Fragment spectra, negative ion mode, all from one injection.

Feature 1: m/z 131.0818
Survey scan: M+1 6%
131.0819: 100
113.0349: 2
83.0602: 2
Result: Composition C5H11N2O2-; not identified further. A better scan would help confirm this. Eluted at 2.9 min. Collision energy 57.

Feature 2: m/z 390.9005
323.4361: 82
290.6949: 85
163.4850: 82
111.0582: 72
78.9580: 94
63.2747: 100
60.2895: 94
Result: Reads as inorganic or metal-containing ion. A better scan would help confirm this. (p = 0.78). Eluted at 2.9 min. Collision energy 57.

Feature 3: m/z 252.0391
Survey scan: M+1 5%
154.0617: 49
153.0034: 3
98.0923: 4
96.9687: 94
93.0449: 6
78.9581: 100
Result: Tentative composition C6H11N3O6P-. Class: Carboxylic acids and derivatives. (p = 0.82). Eluted at 2.9 min. Collision energy 57.
Peak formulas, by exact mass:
  78.9581 = O3P-
  93.0449 = C5H5N2-
  96.9687 = H2O4P-
  154.0617 = C6H8N3O2-

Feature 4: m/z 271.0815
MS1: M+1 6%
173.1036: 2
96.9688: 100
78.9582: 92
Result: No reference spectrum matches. Ranked ion formulas (unconfirmed): C6H16N4O6P-, score 0.27. Eluted at 2.9 min. Collision energy 57.

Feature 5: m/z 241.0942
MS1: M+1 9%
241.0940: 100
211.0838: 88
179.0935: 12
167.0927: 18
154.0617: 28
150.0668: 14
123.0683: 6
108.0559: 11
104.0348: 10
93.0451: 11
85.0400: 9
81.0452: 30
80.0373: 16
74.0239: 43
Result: [M-H]- of C9H14N4O4; a weak lead is Histidylserine, NC(Cc1c[nH]cn1)C(=O)NC(CO)C(=O)O or something close to it. Class: Carboxylic acids and derivatives. (p = 0.51). Eluted at 3.0 min. Collision energy 57.
Ranked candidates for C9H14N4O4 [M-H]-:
  Histidylserine, NC(Cc1c[nH]cn1)C(=O)NC(CO)C(=O)O (0.51)
  not listed (0.49)
Peak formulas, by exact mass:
  74.0239 = C2H4NO2-
  81.0452 = C4H5N2-
  85.0400 = C3H5N2O-
  93.0451 = C5H5N2-
  104.0348 = C3H6NO3-
  108.0559 = C5H6N3-
  150.0668 = C7H8N3O-
  154.0617 = C6H8N3O2-
  167.0927 = C7H11N4O-
  179.0935 = C8H11N4O-
  211.0838 = C8H11N4O3-
  241.0940 = C9H13N4O4- precursor

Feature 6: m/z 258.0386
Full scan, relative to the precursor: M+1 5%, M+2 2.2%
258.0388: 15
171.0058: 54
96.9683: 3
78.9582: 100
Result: Tentatively glycero-3-phosphoserine, NC(COP(=O)(O)OCC(O)CO)C(=O)O (C6H14NO8P, [M-H]-). Class: Glycerophospholipids. (p = 0.64). Eluted at 3.0 min. Collision energy 57.
Ranked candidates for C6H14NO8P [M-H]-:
  glycero-3-phosphoserine, NC(COP(=O)(O)OCC(O)CO)C(=O)O (0.64)
  NC(COP(=O)(O)OC(CO)CO)C(=O)O (0.05)
  not listed (0.31)
Peak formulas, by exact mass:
  78.9582 = O3P-
  171.0058 = C3H8O6P-
  258.0388 = C6H13NO8P- precursor

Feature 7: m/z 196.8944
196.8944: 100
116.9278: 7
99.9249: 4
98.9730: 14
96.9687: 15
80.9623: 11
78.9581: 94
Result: Reads as inorganic or metal-containing ion. (p = 0.80). Eluted at 2.9 min. Collision energy 57.

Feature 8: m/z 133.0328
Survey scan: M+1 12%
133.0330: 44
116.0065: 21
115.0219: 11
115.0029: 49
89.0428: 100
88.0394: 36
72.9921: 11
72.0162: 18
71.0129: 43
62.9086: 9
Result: Tentative composition C4H6NO4-. The selected precursor is its M+1 isotope peak. Eluted at 2.9 min. Collision energy 57.

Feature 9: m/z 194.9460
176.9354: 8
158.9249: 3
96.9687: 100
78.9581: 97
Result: Reads as inorganic or metal-containing ion. (p = 0.80). Eluted at 2.9 min. Collision energy 57.

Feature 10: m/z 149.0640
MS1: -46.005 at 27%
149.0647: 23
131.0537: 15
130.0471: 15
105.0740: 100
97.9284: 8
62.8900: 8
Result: Tentative composition C6H13O2S-. A better scan would help confirm this. (p = 0.74). Eluted at 2.8 min. Collision energy 57.
Peak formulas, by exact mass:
  105.0740 = C5H13S-
  131.0537 = C6H11OS-
  149.0647 = C6H13O2S- precursor

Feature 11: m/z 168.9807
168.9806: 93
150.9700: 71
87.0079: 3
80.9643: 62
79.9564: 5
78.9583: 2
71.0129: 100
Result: [M-H]- of C3H6O6S, probably 3-sulfolactic acid, O=C(O)C(O)CS(=O)(=O)O. (p = 0.77). Eluted at 2.8 min. Collision energy 57.
Ranked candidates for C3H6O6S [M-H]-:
  3-sulfolactic acid, O=C(O)C(O)CS(=O)(=O)O (0.77)
  not listed (0.23)
Peak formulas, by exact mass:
  71.0129 = C3H3O2-
  80.9643 = HO3S-
  150.9700 = C3H3O5S-
  168.9806 = C3H5O6S- precursor

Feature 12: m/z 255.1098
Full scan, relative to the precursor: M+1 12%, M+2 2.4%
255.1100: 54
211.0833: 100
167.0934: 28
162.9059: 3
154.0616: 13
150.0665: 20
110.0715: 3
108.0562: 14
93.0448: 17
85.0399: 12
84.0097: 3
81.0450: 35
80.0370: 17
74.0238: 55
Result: Likely Histidylthreonine, CC(O)C(NC(=O)C(N)Cc1c[nH]cn1)C(=O)O or a close isomer (C10H16N4O4, [M-H]-). Class: Carboxylic acids and derivatives. (p = 0.71). Eluted at 3.0 min. Collision energy 57.
Ranked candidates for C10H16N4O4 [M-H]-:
  Histidylthreonine, CC(O)C(NC(=O)C(N)Cc1c[nH]cn1)C(=O)O (0.71)
  not listed (0.29)
Peak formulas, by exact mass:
  74.0238 = C2H4NO2-
  81.0450 = C4H5N2-
  85.0399 = C3H5N2O-
  93.0448 = C5H5N2-
  108.0562 = C5H6N3-
  150.0665 = C7H8N3O-
  154.0616 = C6H8N3O2-
  167.0934 = C7H11N4O-
  211.0833 = C8H11N4O3-
  255.1100 = C10H15N4O4- precursor

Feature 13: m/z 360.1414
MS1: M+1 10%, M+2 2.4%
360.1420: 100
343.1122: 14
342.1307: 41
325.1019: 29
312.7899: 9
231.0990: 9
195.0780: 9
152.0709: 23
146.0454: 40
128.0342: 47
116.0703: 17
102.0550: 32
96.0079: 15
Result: Likely Asp-Val-Glu, CC(C)C(NC(=O)C(N)CC(=O)O)C(=O)NC(CCC(=O)O)C(=O)O or a close isomer (C14H23N3O8, [M-H]-). Class: Polypeptides. (p = 0.70). Eluted at 2.8 min. Collision energy 57.
Ranked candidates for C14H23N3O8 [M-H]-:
  Asp-Val-Glu, CC(C)C(NC(=O)C(N)CC(=O)O)C(=O)NC(CCC(=O)O)C(=O)O (0.70)
  not listed (0.30)
Peak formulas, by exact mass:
  96.0079 = C4H2NO2-
  102.0550 = C4H8NO2-
  116.0703 = C5H10NO2-
  128.0342 = C5H6NO3-
  146.0454 = C5H8NO4-
  152.0709 = C8H10NO2-
  195.0780 = C9H11N2O3-
  231.0990 = C9H15N2O5-
  325.1019 = C14H17N2O7-
  342.1307 = C14H20N3O7-
  343.1122 = C14H19N2O8-
  360.1420 = C14H22N3O8- precursor

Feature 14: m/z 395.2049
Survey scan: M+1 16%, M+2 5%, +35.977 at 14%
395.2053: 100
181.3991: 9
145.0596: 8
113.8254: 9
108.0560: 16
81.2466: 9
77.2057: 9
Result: Composition C17H27N6O5-; not identified further. A better scan would help confirm this. Eluted at 2.9 min. Collision energy 57.

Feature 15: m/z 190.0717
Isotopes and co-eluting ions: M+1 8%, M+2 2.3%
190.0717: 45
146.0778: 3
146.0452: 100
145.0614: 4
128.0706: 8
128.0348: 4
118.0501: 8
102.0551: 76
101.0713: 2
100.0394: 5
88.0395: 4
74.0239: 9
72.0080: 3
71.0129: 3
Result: Tentatively N-lactoylthreonine, CC(O)C(=O)NC(C(=O)O)C(C)O (C7H13NO5, [M-H]-). Class: Carboxylic acids and derivatives. (p = 0.64). Eluted at 2.8 min. Collision energy 57.
Ranked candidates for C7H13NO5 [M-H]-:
  N-lactoylthreonine, CC(O)C(=O)NC(C(=O)O)C(C)O (0.64)
  not listed (0.36)
Peak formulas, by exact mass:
  74.0239 = C2H4NO2-
  100.0394 = C4H6NO2-
  102.0551 = C4H8NO2-
  118.0501 = C4H8NO3-
  128.0348 = C5H6NO3-
  128.0706 = C6H10NO2-
  146.0452 = C5H8NO4-
  190.0717 = C7H12NO5- precursor

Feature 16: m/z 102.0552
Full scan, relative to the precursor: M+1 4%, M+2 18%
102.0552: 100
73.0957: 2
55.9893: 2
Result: Composition C4H8NO2-; not identified further. Possibly formed in the source. Eluted at 2.8 min. Collision energy 57.

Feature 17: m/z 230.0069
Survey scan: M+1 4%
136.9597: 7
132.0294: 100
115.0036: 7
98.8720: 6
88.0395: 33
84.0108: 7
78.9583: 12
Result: Ion C4H9NO8P-, likely [M-H]- of C4H10NO8P; structure open. Class: Carboxylic acids and derivatives. (p = 0.87). Eluted at 2.9 min. Collision energy 57.
Ranked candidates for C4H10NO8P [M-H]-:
  2-amino-3,4-dihydroxy-4-phosphonooxybutanoic acid, NC(C(=O)O)C(O)C(O)OP(=O)(O)O (0.28)
  NC(CC(O)(O)OP(=O)(O)O)C(=O)O (in silico) (0.08)
  not listed (0.64)
Peak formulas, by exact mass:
  78.9583 = O3P-
  88.0395 = C3H6NO2-
  115.0036 = C4H3O4-
  132.0294 = C4H6NO4-

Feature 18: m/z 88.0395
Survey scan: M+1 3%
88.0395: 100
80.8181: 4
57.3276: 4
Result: Tentative composition C3H6NO2-. Possibly formed in the source. Eluted at 2.9 min. Collision energy 57.

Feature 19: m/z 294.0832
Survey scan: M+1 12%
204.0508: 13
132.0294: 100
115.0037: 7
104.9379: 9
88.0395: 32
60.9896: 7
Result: Tentatively O=C(O)CC(NCC(=O)C(O)C(O)C(O)CO)C(=O)O (C10H17NO9, [M-H]-). Class: Carboxylic acids and derivatives. (p = 0.52). Eluted at 3.0 min. Collision energy 57.
Ranked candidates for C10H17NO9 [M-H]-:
  O=C(O)CC(NCC(=O)C(O)C(O)C(O)CO)C(=O)O (0.52)
  O=C(O)CC(NCC1(O)OC(CO)C(O)C1O)C(=O)O (0.04)
  not listed (0.44)
Peak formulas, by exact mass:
  88.0395 = C3H6NO2-
  115.0037 = C4H3O4-
  132.0294 = C4H6NO4-
  204.0508 = C7H10NO6-

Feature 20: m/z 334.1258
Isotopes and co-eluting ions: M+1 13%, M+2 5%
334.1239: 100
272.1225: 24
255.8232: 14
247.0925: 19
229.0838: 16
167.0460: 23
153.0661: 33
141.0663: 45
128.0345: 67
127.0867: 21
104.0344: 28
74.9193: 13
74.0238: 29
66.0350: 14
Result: [M-H]- of C12H21N3O8; a weak lead is Thr-Glu-Ser, CC(O)C(N)C(=O)NC(CCC(=O)O)C(=O)NC(CO)C(=O)O or something close to it. Class: Polypeptides. (p = 0.56). Eluted at 3.0 min. Collision energy 57.
Ranked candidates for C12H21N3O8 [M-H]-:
  Thr-Glu-Ser, CC(O)C(N)C(=O)NC(CCC(=O)O)C(=O)NC(CO)C(=O)O (0.56)
  not listed (0.44)
Peak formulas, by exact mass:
  66.0350 = C4H4N-
  74.0238 = C2H4NO2-
  104.0344 = C3H6NO3-
  127.0867 = C6H11N2O-
  128.0345 = C5H6NO3-
  141.0663 = C6H9N2O2-
  153.0661 = C7H9N2O2-
  167.0460 = C7H7N2O3-
  229.0838 = C9H13N2O5-
  247.0925 = C9H15N2O6-
  272.1225 = C11H18N3O5-
  334.1239 = C12H20N3O8- precursor

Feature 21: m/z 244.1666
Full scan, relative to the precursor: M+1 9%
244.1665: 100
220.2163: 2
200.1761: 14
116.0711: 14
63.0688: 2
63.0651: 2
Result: [M-H]- of C11H23N3O3; a weak lead is Lysylvaline, CC(C)C(NC(=O)C(N)CCCCN)C(=O)O or something close to it. Class: Carboxylic acids and derivatives. (p = 0.51). Eluted at 2.9 min. Collision energy 57.
Ranked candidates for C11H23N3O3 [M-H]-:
  Lysylvaline, CC(C)C(NC(=O)C(N)CCCCN)C(=O)O (0.51)
  Valyllysine, CC(C)C(N)C(=O)NC(CCCCN)C(=O)O (0.04)
  CCNCCCNC(=O)NC(C(=O)O)C(C)C (0.04)
  not listed (0.41)
Peak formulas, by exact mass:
  116.0711 = C5H10NO2-
  200.1761 = C10H22N3O-
  244.1665 = C11H22N3O3- precursor

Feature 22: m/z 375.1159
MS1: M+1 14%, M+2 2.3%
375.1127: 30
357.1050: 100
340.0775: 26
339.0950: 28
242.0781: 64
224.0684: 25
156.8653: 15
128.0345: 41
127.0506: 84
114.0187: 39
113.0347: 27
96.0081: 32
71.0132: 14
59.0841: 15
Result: Likely Asp-Glu-Asn, NC(=O)CC(NC(=O)C(CCC(=O)O)NC(=O)C(N)CC(=O)O)C(=O)O or a close isomer (C13H20N4O9, [M-H]-). Class: Polypeptides. (p = 0.72). Eluted at 3.0 min. Collision energy 57.
Ranked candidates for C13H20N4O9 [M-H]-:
  Asp-Glu-Asn, NC(=O)CC(NC(=O)C(CCC(=O)O)NC(=O)C(N)CC(=O)O)C(=O)O (0.72)
  not listed (0.28)
Peak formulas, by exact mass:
  71.0132 = C3H3O2-
  96.0081 = C4H2NO2-
  113.0347 = C4H5N2O2-
  114.0187 = C4H4NO3-
  127.0506 = C5H7N2O2-
  128.0345 = C5H6NO3-
  339.0950 = C13H15N4O7-
  340.0775 = C13H14N3O8-
  357.1050 = C13H17N4O8-
  375.1127 = C13H19N4O9- precursor

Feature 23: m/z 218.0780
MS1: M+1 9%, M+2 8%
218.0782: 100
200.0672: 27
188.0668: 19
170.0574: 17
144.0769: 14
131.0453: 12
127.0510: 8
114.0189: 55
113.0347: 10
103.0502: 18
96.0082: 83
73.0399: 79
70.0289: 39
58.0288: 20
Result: [M-H]- of C7H13N3O5; a weak lead is Ser-Asn, NC(=O)CC(NC(=O)C(N)CO)C(=O)O or something close to it. Class: Carboxylic acids and derivatives. (p = 0.70). Eluted at 3.0 min. Collision energy 57.
Ranked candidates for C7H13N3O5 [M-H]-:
  Ser-Asn, NC(=O)CC(NC(=O)C(N)CO)C(=O)O (0.70)
  not listed (0.30)
Peak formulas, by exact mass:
  58.0288 = C2H4NO-
  70.0289 = C3H4NO-
  73.0399 = C2H5N2O-
  96.0082 = C4H2NO2-
  103.0502 = C3H7N2O2-
  113.0347 = C4H5N2O2-
  114.0189 = C4H4NO3-
  127.0510 = C5H7N2O2-
  131.0453 = C4H7N2O3-
  144.0769 = C5H10N3O2-
  170.0574 = C6H8N3O3-
  188.0668 = C6H10N3O4-
  200.0672 = C7H10N3O4-
  218.0782 = C7H12N3O5- precursor

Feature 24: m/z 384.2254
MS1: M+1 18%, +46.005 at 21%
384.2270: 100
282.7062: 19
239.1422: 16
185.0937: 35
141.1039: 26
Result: Ion C17H30N5O5-, likely [M-H]- of C17H31N5O5; structure open. A better scan would help confirm this. (p = 0.76). Eluted at 3.0 min. Collision energy 57.
Ranked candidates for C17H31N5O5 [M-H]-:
  CC(NC(=O)C1CCCN1C(=O)C(C)NC(=O)C(N)CCCCN)C(=O)O (in silico) (0.09)
  CC(N)C(=O)NC(CCCCN)C(=O)N1CCCC1C(=O)NC(C)C(=O)O (in silico) (0.03)
  not listed (0.88)
Peak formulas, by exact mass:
  141.1039 = C7H13N2O-
  185.0937 = C8H13N2O3-
  384.2270 = C17H30N5O5- precursor

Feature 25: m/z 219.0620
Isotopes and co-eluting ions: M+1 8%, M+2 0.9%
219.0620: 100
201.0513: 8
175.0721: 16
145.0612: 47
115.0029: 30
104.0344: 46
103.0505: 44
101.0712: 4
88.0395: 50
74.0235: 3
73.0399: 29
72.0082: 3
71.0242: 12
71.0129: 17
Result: [M-H]- of C7H12N2O6; a weak lead is H-ser-asp-oh, NC(CO)C(=O)NC(CC(=O)O)C(=O)O or something close to it. Class: Carboxylic acids and derivatives. (p = 0.63). Eluted at 2.9 min. Collision energy 57.
Ranked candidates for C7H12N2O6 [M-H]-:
  H-ser-asp-oh, NC(CO)C(=O)NC(CC(=O)O)C(=O)O (0.63)
  not listed (0.37)
Peak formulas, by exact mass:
  71.0129 = C3H3O2-
  71.0242 = C2H3N2O-
  72.0082 = C2H2NO2-
  73.0399 = C2H5N2O-
  74.0235 = C2H4NO2-
  88.0395 = C3H6NO2-
  101.0712 = C4H9N2O-
  103.0505 = C3H7N2O2-
  104.0344 = C3H6NO3-
  115.0029 = C4H3O4-
  145.0612 = C5H9N2O3-
  175.0721 = C6H11N2O4-
  201.0513 = C7H9N2O5-
  219.0620 = C7H11N2O6- precursor

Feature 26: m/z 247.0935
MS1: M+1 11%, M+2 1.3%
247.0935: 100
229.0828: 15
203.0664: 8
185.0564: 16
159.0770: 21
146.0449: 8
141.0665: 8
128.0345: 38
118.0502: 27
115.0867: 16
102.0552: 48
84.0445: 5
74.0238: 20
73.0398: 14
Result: [M-H]- of C9H16N2O6; a weak lead is Thr-Glu, CC(O)C(N)C(=O)NC(CCC(=O)O)C(=O)O or something close to it. Class: Carboxylic acids and derivatives. (p = 0.66). Eluted at 2.9 min. Collision energy 57.
Ranked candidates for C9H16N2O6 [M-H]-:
  Thr-Glu, CC(O)C(N)C(=O)NC(CCC(=O)O)C(=O)O (0.66)
  not listed (0.34)
Peak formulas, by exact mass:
  73.0398 = C2H5N2O-
  74.0238 = C2H4NO2-
  84.0445 = C4H6NO-
  102.0552 = C4H8NO2-
  115.0867 = C5H11N2O-
  118.0502 = C4H8NO3-
  128.0345 = C5H6NO3-
  141.0665 = C6H9N2O2-
  146.0449 = C5H8NO4-
  159.0770 = C6H11N2O3-
  185.0564 = C7H9N2O4-
  203.0664 = C7H11N2O5-
  229.0828 = C9H13N2O5-
  247.0935 = C9H15N2O6- precursor

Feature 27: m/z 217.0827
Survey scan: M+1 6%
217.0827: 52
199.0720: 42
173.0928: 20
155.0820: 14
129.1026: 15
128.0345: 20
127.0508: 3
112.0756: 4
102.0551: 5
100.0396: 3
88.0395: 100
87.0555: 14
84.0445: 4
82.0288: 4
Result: Likely Alanine glutamate, CC(N)C(=O)NC(CCC(=O)O)C(=O)O or a close isomer (C8H14N2O5, [M-H]-). Class: Carboxylic acids and derivatives. (p = 0.76). Eluted at 2.8 min. Collision energy 57.
Ranked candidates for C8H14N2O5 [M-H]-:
  Alanine glutamate, CC(N)C(=O)NC(CCC(=O)O)C(=O)O (0.76)
  not listed (0.24)
Peak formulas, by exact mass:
  87.0555 = C3H7N2O-
  88.0395 = C3H6NO2-
  102.0551 = C4H8NO2-
  112.0756 = C6H10NO-
  128.0345 = C5H6NO3-
  129.1026 = C6H13N2O-
  155.0820 = C7H11N2O2-
  173.0928 = C7H13N2O3-
  199.0720 = C8H11N2O4-
  217.0827 = C8H13N2O5- precursor

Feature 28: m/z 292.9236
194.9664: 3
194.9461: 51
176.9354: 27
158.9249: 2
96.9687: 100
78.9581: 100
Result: Reads as inorganic or metal-containing ion. (p = 0.80). Eluted at 2.9 min. Collision energy 57.

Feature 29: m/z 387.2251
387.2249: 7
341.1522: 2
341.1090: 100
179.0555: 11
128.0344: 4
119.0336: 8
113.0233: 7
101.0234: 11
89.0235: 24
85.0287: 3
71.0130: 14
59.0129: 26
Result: Reads as magnesium adduct ion (MgC15H38NO6Cl-). (p = 0.51) The spectrum may be mixed. Eluted at 2.9 min. Collision energy 57.

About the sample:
MS platform: Thermo Q Exactive HF hybrid Orbitrap
Medium: Brain Heart Infusion
Run type: medium control
Material: bacterial growth medium
Dose: 20 µM
Treatment: Zolmitriptan
Run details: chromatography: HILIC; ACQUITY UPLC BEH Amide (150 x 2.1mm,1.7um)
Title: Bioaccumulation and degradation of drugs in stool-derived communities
